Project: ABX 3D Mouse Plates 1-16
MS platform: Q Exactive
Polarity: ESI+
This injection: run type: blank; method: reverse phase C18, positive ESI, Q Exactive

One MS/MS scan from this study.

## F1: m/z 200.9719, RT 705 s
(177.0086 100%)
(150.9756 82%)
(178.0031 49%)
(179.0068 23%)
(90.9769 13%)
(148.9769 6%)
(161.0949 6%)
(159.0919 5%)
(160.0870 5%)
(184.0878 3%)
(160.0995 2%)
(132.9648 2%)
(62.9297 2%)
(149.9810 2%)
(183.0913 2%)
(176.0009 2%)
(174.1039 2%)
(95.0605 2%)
Likely inorganic or metal-containing ion. This scan alone may not settle the call. Estimated probability 0.78.
